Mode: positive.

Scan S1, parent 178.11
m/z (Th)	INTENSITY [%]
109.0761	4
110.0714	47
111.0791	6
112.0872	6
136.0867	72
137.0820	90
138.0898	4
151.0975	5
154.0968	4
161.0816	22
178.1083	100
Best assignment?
Fragments with one fitting formula: 151.0975 C7H11N4+, 137.0820 C6H9N4+, 136.0867 C7H10N3+, 110.0714 C5H8N3+. Often a marker: 110.0714 (histidine immonium); isomers are possible. Eluted at 548 s.

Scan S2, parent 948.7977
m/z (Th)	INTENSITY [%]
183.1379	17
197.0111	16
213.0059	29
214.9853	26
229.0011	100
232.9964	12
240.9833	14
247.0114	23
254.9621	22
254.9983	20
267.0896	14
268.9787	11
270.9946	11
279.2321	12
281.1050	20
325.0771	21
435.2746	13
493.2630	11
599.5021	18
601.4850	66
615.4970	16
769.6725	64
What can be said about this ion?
Unassigned. Eluted at 549 s.

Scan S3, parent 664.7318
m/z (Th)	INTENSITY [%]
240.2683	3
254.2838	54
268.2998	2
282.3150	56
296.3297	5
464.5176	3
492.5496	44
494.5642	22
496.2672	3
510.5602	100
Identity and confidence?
Unknown. Eluted at 550 s.

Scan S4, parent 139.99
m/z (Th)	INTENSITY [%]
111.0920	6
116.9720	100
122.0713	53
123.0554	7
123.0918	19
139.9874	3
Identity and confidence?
Unassigned. Eluted at 551 s.

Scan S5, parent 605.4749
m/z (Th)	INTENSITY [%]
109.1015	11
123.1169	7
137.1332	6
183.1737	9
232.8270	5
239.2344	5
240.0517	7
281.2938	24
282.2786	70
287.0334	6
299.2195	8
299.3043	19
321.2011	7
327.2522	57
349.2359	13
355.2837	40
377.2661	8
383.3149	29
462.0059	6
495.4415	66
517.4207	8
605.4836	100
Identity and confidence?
Fragments with one fitting formula: 123.1169 C9H15+, 109.1015 C8H13+. Eluted at 553 s.

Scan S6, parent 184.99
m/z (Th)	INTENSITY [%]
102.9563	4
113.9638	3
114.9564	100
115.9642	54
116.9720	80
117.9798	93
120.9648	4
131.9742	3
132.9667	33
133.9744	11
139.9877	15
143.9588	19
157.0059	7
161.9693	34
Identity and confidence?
Likely inorganic or metal-containing ion. (p = 0.80). Eluted at 553 s.

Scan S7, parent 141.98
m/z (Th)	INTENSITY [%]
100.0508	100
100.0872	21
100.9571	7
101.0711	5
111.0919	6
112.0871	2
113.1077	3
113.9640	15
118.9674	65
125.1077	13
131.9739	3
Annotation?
Unassigned. Eluted at 553 s.

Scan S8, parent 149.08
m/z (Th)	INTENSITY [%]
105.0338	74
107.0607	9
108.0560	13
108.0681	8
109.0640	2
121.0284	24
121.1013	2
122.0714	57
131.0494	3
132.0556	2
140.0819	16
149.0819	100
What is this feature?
No confident match or formula. Eluted at 553 s.

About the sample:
The study covers: Homo sapiens, Felis catus
Mass spectrometer: qExactive
Study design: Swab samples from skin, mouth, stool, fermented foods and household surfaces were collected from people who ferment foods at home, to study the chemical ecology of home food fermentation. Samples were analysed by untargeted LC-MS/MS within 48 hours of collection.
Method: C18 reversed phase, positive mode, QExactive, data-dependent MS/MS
Extract: 70% methanol swab extract
Study: Fermentation Festival Samples GNPS
